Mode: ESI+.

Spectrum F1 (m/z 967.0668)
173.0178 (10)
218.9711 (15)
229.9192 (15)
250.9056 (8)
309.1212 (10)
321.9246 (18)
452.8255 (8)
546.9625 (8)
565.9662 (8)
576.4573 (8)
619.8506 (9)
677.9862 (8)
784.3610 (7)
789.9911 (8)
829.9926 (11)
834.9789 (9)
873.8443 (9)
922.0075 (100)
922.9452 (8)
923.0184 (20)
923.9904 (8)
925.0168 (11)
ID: Neutral losses: C3H6 to 925.0168, C2H7N to 922.0075. Eluted at 72 s.

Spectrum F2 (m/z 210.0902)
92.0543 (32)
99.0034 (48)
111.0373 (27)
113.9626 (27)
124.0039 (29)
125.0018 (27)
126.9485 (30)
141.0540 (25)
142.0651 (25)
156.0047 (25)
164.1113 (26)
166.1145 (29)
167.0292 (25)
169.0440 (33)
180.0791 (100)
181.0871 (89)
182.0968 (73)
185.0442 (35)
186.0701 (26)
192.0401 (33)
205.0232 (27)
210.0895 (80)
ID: Neutral losses: CH2O to 180.0791. Small ions: 142.0651 C10H8N+. Eluted at 108 s.

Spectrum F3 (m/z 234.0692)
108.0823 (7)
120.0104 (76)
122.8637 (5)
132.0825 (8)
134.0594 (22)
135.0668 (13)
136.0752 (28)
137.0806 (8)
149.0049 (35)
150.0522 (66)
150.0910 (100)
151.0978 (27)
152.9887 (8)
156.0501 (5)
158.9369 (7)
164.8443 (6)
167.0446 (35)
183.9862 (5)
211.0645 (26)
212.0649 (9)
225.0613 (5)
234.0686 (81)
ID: Unknown. Eluted at 113 s.

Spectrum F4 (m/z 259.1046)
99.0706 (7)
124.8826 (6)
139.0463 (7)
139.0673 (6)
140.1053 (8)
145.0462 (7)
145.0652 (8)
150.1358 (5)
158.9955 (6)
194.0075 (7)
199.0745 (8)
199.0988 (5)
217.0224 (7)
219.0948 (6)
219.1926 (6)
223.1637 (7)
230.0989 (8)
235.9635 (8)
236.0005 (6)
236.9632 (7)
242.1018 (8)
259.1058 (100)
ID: Tentative composition C12H16N2NaO3+. Another ion of the same compound would help confirm this. Eluted at 113 s.

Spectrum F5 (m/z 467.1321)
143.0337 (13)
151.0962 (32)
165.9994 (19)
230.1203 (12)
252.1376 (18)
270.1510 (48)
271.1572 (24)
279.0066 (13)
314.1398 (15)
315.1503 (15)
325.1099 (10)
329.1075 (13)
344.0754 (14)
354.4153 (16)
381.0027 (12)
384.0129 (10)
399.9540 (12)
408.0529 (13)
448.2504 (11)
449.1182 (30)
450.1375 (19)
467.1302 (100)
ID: Small ions: 151.0962 C6H15O4+, 143.0337 C6H7O4+. Eluted at 113 s.

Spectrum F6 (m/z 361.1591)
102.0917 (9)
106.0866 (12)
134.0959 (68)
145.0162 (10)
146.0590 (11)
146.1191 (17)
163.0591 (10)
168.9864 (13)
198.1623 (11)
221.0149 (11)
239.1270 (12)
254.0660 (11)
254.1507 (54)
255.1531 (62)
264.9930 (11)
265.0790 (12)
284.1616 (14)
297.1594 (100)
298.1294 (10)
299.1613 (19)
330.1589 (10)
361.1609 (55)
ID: Small ions: 134.0959 C9H12N+, 106.0866 C4H12NO2+, 102.0917 C5H12NO+. Eluted at 123 s.

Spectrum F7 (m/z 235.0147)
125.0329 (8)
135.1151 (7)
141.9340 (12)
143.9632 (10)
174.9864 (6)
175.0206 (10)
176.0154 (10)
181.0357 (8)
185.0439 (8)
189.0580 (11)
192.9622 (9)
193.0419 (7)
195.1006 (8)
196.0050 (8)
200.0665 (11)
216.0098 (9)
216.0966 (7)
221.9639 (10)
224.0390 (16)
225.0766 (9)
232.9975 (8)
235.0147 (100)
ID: The ion is C8H8N2NaO3S+. Another ion of the same compound would help confirm this. Eluted at 136 s.

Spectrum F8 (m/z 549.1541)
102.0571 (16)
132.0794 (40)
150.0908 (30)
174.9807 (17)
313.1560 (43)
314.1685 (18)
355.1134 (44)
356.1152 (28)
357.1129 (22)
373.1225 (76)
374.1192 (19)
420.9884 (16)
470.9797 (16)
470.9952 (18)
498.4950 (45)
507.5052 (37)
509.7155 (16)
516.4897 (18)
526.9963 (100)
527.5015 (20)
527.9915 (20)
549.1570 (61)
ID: Neutral losses: C6H8O6 to 373.1225. Small ions: 150.0908 C9H12NO+. Eluted at 146 s.

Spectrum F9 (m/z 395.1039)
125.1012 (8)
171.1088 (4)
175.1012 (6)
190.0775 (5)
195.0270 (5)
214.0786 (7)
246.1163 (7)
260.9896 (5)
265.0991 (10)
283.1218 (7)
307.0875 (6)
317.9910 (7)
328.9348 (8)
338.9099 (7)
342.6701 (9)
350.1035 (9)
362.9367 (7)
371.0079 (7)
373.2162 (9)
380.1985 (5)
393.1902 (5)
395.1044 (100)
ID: The ion is C19H20N2NaO4S+. Another ion of the same compound would help confirm this. Eluted at 155 s.

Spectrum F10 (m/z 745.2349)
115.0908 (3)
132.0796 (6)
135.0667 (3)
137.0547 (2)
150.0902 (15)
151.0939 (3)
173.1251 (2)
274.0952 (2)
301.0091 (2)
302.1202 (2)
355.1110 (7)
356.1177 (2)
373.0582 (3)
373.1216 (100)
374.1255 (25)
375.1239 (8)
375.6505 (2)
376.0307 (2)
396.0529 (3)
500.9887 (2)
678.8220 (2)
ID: The ion at 373.1216 would be the monomer if this is a proton-bound dimer. Candidate ion formulas, none certain: C37H37N4O13+ 0.09. Eluted at 155 s.

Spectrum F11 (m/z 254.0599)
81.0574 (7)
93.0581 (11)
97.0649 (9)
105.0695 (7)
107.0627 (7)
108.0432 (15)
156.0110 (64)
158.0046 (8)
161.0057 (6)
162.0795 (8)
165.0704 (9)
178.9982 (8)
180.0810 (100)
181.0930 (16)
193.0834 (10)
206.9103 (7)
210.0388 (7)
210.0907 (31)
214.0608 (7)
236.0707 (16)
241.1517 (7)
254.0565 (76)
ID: Small ions: 105.0695 C8H9+, 97.0649 C6H9O+. Eluted at 158 s.

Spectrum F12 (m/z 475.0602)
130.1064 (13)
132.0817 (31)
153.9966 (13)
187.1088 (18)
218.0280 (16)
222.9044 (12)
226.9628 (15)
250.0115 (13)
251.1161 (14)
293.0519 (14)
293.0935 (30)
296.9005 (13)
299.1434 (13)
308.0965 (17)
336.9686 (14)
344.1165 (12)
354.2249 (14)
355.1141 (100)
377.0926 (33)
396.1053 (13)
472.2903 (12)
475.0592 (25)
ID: Tentative composition C19H20N2NaO7S2+. Eluted at 158 s.
Assigned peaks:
  475.0592 = precursor
  396.1053 = C19H19NNaO7+ (loss of HNS2)
  377.0926 = C19H18N2NaO3S+ (loss of H2O4S)
  355.1141 = C18H20NaO6+
  336.9686 = C11H8NNaO6S2+•
  293.0519 = C14H10N2NaO4+
  218.0280 = C6H13NNaO2S2+
  187.1088 = C11H16NaO+

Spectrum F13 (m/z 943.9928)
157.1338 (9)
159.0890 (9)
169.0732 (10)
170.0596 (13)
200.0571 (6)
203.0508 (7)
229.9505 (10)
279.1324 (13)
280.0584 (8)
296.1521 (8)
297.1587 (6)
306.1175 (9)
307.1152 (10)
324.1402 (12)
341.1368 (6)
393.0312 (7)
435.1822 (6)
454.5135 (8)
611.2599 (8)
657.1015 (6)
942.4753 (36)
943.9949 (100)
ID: Small ions: 157.1338 C8H17N2O+. Eluted at 167 s.

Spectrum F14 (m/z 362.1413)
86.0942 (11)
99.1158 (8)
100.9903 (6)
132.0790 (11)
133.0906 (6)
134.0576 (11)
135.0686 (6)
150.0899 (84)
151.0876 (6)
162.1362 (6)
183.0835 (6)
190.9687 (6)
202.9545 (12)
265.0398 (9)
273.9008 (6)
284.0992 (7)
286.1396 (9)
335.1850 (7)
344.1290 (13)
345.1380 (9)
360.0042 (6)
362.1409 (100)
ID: Neutral losses: H2O to 344.1290. Eluted at 172 s.

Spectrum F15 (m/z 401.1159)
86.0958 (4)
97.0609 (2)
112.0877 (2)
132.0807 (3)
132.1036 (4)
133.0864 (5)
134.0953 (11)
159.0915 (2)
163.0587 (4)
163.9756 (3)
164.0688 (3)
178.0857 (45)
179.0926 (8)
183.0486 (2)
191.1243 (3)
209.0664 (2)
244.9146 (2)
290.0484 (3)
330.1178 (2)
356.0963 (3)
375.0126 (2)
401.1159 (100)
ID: Small ions: 132.0807 C9H10N+, 86.0958 C5H12N+. Eluted at 174 s.

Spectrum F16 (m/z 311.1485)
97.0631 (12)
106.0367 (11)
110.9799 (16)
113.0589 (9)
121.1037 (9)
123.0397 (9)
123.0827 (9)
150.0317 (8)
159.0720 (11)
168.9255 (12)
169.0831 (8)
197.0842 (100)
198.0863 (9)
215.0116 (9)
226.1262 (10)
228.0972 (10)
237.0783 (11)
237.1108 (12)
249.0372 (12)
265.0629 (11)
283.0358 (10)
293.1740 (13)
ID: Tentative composition C16H23O6+. This scan alone may not settle the call. Some main peaks are unassigned, so the spectrum may be mixed. Eluted at 180 s.

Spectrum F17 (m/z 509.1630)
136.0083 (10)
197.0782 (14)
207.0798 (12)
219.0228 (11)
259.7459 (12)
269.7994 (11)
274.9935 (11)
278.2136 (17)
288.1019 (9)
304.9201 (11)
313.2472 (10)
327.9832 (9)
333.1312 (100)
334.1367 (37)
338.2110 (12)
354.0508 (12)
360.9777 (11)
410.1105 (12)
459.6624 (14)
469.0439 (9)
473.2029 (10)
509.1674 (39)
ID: The ion is C22H30NaO12+. Eluted at 180 s.

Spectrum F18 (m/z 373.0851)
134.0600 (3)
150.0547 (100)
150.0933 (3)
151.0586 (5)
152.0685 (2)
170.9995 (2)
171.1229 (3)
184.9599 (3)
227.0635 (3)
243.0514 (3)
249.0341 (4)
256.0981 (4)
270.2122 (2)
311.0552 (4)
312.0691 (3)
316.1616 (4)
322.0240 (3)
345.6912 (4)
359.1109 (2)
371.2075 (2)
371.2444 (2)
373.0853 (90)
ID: [M+H]+ of C18H16N2O5S, probably O=C1NC(=O)C(Cc2ccc(OCCc3ccc(C(=O)O)cn3)cc2)S1. Eluted at 196 s.
Assigned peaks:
  373.0853 = precursor
  150.0547 = C8H8NO2+
Candidates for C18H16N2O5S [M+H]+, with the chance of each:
  0.73 O=C1NC(=O)C(Cc2ccc(OCCc3ccc(C(=O)O)cn3)cc2)S1
  0.27 something else

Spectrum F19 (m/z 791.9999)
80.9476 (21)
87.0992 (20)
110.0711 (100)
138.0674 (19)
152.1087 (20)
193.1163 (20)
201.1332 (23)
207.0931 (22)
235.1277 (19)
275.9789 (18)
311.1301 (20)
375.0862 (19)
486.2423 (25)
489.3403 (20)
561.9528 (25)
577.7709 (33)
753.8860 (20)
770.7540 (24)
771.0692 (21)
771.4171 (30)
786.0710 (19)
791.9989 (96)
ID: Small ions: 110.0711 C5H8N3+. Eluted at 197 s.

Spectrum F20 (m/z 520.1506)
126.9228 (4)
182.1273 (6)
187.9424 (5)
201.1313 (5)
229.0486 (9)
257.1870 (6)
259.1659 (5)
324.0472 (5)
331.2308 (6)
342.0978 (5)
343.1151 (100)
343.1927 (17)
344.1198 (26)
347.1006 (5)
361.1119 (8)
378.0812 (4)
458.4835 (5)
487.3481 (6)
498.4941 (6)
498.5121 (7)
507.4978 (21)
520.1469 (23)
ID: Ion C23H28NaO12+, likely [M+Na]+ of C23H28O12; structure open. What was isolated is the M+1 isotope of that ion. Eluted at 201 s.

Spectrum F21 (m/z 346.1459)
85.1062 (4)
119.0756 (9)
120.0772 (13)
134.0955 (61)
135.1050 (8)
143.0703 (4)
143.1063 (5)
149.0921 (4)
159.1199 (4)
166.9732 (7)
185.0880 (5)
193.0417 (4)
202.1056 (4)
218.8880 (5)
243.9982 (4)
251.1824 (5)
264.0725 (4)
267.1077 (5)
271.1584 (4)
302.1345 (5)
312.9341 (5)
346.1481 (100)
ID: Small ions: 149.0921 C5H13N2O3+, 143.1063 C8H15O2+, 143.0703 C7H11O3+. Eluted at 207 s.

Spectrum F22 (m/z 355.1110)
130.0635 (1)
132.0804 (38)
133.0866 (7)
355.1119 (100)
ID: Tentative composition C19H19N2O3S+. This scan alone may not settle the call. Eluted at 212 s.
Assigned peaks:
  355.1119 = precursor
  132.0804 = C9H10N+
Candidates, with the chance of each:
  0.30 Hydroxypioglitazone, CC(O)c1ccc(CCOc2ccc(CC3SC(=O)NC3=O)cc2)nc1 as [M+H-H2O]+
  0.10 Cc1cc(=O)[nH]c2ccc(S(=O)(=O)N3CCCc4ccccc43)cc12 as [M+H]+
  0.60 something else

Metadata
Sample origin: Homo sapiens
Acquired on: maXis 4G
Preparation in this study: Plasma extracted with the blood plasma SOP; analysed by untargeted LC-MS/MS on a maXis 4G QTOF.
Run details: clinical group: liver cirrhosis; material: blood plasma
Study: Nobel twin study blood plasma
MassIVE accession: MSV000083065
